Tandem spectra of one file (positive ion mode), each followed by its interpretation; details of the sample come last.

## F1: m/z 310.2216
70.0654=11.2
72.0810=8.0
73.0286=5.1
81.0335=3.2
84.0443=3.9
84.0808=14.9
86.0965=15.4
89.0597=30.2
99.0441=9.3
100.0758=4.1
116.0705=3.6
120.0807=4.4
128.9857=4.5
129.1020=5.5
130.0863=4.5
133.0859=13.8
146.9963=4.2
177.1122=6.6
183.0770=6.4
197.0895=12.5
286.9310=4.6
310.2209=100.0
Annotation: Ion formula probably C14H32NO6+. This scan alone may not settle the call. Eluted at 2.1 min.
Fragment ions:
- 310.2209 = precursor
- 177.1122 = C8H17O4+
- 130.0863 = C6H12NO2+
- 120.0807 = C8H10N+
- 116.0705 = C5H10NO2+
- 100.0758 = C5H10NO+
- 99.0441 = C5H7O2+
- 89.0597 = C4H9O2+
- 86.0965 = C5H12N+
- 84.0808 = C5H10N+
- 84.0443 = C4H6NO+
- 81.0335 = C5H5O+
- 73.0286 = C3H5O2+
- 72.0810 = C4H10N+
- 70.0654 = C4H8N+

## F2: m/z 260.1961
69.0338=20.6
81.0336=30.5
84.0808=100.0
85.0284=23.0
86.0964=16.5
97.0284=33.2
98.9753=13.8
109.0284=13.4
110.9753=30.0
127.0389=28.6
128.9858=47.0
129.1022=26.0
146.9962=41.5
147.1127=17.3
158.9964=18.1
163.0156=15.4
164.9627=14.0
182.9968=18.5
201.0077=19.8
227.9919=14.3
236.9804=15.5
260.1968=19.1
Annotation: Tentatively H-Lys-Leu-OH, CC(C)CC(NC(=O)C(N)CCCCN)C(=O)O or a related isomer (C12H25N3O3, [M+H]+). This scan alone may not settle the call. Eluted at 2.2 min.
Possible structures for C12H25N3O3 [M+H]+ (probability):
- H-Lys-Leu-OH, CC(C)CC(NC(=O)C(N)CCCCN)C(=O)O (0.53)
- Lysyl-Isoleucine, CCC(C)C(NC(=O)C(N)CCCCN)C(=O)O (0.04)
- other (0.43)
Fragment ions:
- 260.1968 = precursor
- 147.1127 = C6H15N2O2+
- 129.1022 = C6H13N2O+
- 127.0389 = C6H7O3+
- 109.0284 = C6H5O2+
- 97.0284 = C5H5O2+
- 86.0964 = C5H12N+
- 85.0284 = C4H5O2+
- 84.0808 = C5H10N+
- 81.0336 = C5H5O+
- 69.0338 = C4H5O+

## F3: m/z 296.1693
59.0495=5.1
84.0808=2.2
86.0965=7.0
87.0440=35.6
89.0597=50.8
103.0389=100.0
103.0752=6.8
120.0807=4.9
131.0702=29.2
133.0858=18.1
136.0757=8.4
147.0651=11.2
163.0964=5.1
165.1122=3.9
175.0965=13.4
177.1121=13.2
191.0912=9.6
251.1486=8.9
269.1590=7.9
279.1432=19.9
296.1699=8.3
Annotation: Tentatively 1,4,7,10,13,16-hexaoxacyclooctadecan-2-one, O=C1COCCOCCOCCOCCOCCO1 (C12H22O7, [M+NH4]+). Eluted at 2.2 min.
Possible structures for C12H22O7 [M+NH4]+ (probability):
- 1,4,7,10,13,16-hexaoxacyclooctadecan-2-one, O=C1COCCOCCOCCOCCOCCO1 (0.65)
- other (0.35)
Fragment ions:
- 296.1699 = precursor
- 279.1432 = C12H23O7+ loss of NH3
- 269.1590 = C11H25O7+ loss of HCN
- 251.1486 = C11H23O6+ loss of CH3NO
- 191.0912 = C8H15O5+
- 177.1121 = C8H17O4+
- 175.0965 = C8H15O4+
- 163.0964 = C7H15O4+
- 147.0651 = C6H11O4+
- 131.0702 = C6H11O3+
- 103.0752 = C5H11O2+
- 103.0389 = C4H7O3+
- 89.0597 = C4H9O2+
- 87.0440 = C4H7O2+
- 59.0495 = C3H7O+

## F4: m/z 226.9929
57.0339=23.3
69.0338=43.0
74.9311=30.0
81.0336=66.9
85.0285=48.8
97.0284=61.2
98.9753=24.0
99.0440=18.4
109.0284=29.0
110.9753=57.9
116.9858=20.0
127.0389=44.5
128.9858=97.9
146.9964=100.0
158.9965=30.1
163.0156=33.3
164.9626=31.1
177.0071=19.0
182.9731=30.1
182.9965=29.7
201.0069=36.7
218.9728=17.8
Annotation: Unassigned. Eluted at 2.2 min.

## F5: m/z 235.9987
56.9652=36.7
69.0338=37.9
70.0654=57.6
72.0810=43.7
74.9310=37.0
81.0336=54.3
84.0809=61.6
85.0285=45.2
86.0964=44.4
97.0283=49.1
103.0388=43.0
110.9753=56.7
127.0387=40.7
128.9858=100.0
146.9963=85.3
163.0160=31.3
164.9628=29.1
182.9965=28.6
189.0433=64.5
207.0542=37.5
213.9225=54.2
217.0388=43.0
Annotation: Likely inorganic or metal-containing ion. This scan alone may not settle the call. Eluted at 2.2 min.

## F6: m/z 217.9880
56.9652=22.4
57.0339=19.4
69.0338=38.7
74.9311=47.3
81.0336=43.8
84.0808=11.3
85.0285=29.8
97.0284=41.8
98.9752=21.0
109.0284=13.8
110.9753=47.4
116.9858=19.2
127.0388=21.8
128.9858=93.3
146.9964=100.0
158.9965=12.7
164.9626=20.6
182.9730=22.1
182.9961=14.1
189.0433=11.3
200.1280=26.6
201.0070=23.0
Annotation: Unassigned. Eluted at 2.2 min.

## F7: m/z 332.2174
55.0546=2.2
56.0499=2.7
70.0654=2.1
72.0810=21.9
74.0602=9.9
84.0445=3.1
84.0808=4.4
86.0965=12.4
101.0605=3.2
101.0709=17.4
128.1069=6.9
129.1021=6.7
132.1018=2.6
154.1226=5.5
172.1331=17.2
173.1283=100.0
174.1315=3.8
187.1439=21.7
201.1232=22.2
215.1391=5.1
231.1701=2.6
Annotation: C15H30N3O5+; most likely C15H29N3O5 as [M+H]+. No structure assigned. Eluted at 2.2 min.
Possible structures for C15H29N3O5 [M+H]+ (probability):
- Thr-Val-Ile, CCC(C)C(NC(=O)C(NC(=O)C(N)C(C)O)C(C)C)C(=O)O (0.19)
- Thr-Val-Leu, CC(C)CC(NC(=O)C(NC(=O)C(N)C(C)O)C(C)C)C(=O)O (0.17)
- other (0.64)
Fragment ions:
- 215.1391 = C10H19N2O3+
- 201.1232 = C9H17N2O3+
- 187.1439 = C9H19N2O2+
- 173.1283 = C8H17N2O2+
- 172.1331 = C9H18NO2+
- 154.1226 = C9H16NO+
- 129.1021 = C6H13N2O+
- 128.1069 = C7H14NO+
- 101.0709 = C4H9N2O+
- 86.0965 = C5H12N+
- 84.0808 = C5H10N+
- 74.0602 = C3H8NO+
- 72.0810 = C4H10N+

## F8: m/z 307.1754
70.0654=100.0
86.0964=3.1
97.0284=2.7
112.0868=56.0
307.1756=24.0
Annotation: By mass alone: 112.0868 C5H10N3+, 70.0654 C4H8N+. Formula candidates: C15H23N4O3+ (score 0.21, explains 84%). Eluted at 2.2 min.

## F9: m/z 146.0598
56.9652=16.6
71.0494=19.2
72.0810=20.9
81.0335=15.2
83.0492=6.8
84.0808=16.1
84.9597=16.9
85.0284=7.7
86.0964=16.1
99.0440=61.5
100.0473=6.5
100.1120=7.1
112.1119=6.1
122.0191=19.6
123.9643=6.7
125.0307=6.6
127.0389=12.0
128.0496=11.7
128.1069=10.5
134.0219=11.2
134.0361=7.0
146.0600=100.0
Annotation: Ion formula C9H8NO+; adduct and structure open. Some main peaks are unassigned, so the spectrum may be mixed. Eluted at 2.2 min.

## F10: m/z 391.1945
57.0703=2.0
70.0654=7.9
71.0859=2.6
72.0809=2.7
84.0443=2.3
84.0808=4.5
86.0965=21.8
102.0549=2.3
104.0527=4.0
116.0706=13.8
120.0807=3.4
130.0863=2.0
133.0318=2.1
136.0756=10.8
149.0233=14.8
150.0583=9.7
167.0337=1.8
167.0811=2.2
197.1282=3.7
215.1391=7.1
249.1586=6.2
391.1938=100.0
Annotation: By mass alone: 136.0756 C8H10NO+, 130.0863 C6H12NO2+, 120.0807 C8H10N+, 116.0706 C5H10NO2+, 102.0549 C4H8NO2+, 86.0965 C5H12N+, 84.0808 C5H10N+, 84.0443 C4H6NO+, 72.0809 C4H10N+, 71.0859 C5H11+, 70.0654 C4H8N+, 57.0703 C4H9+. Eluted at 2.3 min.

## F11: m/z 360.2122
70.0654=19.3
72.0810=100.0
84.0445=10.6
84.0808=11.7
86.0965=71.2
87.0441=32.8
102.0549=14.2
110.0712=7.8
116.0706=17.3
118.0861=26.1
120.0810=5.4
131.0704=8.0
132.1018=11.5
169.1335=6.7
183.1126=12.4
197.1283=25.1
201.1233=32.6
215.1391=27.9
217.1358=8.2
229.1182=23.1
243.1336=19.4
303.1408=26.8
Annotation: C16H30N3O6+; most likely C16H29N3O6 as [M+H]+. No structure assigned. Eluted at 2.3 min.
Possible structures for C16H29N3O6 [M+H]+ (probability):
- Val-Glu-Ile, CCC(C)C(NC(=O)C(CCC(=O)O)NC(=O)C(N)C(C)C)C(=O)O (0.07)
- Glu-Val-Ile, CCC(C)C(NC(=O)C(NC(=O)C(N)CCC(=O)O)C(C)C)C(=O)O (0.03)
- other (0.90)
Fragment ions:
- 243.1336 = C11H19N2O4+
- 229.1182 = C10H17N2O4+
- 215.1391 = C10H19N2O3+
- 201.1233 = C9H17N2O3+
- 197.1283 = C10H17N2O2+
- 183.1126 = C9H15N2O2+
- 169.1335 = C9H17N2O+
- 132.1018 = C6H14NO2+
- 131.0704 = C6H11O3+
- 120.0810 = C8H10N+
- 118.0861 = C5H12NO2+
- 116.0706 = C5H10NO2+
- 110.0712 = C5H8N3+
- 102.0549 = C4H8NO2+
- 87.0441 = C4H7O2+
- 86.0965 = C5H12N+
- 84.0808 = C5H10N+
- 84.0445 = C4H6NO+
- 72.0810 = C4H10N+
- 70.0654 = C4H8N+

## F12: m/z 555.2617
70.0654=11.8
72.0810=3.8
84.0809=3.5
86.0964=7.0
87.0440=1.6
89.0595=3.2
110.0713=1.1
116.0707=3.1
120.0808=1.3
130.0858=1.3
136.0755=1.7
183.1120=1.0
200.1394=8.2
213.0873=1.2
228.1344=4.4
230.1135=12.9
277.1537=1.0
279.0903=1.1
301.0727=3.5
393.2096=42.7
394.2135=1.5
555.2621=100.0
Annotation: Losses from the precursor: C6H10O5 to 393.2096. By mass alone: 116.0707 C5H10NO2+, 89.0595 C4H9O2+, 86.0964 C5H12N+, 84.0809 C5H10N+, 72.0810 C4H10N+, 70.0654 C4H8N+. Eluted at 2.3 min.

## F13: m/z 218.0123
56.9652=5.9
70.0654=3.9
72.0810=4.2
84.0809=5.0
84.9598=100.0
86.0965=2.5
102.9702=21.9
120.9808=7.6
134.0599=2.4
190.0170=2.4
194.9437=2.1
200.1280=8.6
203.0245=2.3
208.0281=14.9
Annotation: Likely inorganic or metal-containing ion. Eluted at 2.3 min.

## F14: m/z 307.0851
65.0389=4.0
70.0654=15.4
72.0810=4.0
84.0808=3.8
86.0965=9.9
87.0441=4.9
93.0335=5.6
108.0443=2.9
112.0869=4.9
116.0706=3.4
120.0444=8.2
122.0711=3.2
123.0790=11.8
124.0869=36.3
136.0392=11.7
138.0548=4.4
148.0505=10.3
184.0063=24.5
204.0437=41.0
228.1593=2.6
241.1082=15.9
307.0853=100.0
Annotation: Likely Cc1cc(C)nc(NS(=O)(=O)c2ccc(NC=O)cc2)n1 (C13H14N4O3S, [M+H]+). Eluted at 2.3 min.
Possible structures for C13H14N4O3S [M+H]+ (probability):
- Cc1cc(C)nc(NS(=O)(=O)c2ccc(NC=O)cc2)n1 (0.71)
- other (0.29)
Fragment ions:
- 307.0853 = precursor
- 241.1082 = C13H13N4O+ loss of H2O2S
- 204.0437 = C6H10N3O3S+
- 184.0063 = C7H6NO3S+ from *S(=O)(=O)c1ccc(NC=O)cc1
- 148.0505 = C7H6N3O+
- 138.0548 = C7H8NO2+
- 136.0392 = C7H6NO2+
- 124.0869 = C6H10N3+ from *Nc1nc(C)cc(C)n1
- 123.0790 = C6H9N3+•
- 122.0711 = C6H8N3+ from *Nc1nc(C)cc(C)n1
- 120.0444 = C7H6NO+ from *c1ccc(NC=O)cc1
- 116.0706 = C5H10NO2+
- 112.0869 = C5H10N3+
- 108.0443 = C6H6NO+
- 93.0335 = C6H5O+
- 87.0441 = C4H7O2+
- 84.0808 = C5H10N+
- 72.0810 = C4H10N+
- 70.0654 = C4H8N+
- 65.0389 = C5H5+

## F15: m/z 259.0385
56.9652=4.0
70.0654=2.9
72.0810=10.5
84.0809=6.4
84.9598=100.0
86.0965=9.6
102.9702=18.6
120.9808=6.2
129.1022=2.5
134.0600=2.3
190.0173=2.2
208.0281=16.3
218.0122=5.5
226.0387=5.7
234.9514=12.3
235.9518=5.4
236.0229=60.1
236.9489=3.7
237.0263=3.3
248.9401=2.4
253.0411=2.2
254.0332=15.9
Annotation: Probably not a sample metabolite as such: calcium adduct ion, CaC11H11N2O3+. Eluted at 2.3 min.

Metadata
Organism: Homo sapiens
Instrument: Q Exactive
Study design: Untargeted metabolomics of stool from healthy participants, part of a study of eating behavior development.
Run details: method: C18 RP-UHPLC, Q Exactive, positive mode; clinical group: healthy; extract: ethanol-water (9:1); material: stool
Dataset: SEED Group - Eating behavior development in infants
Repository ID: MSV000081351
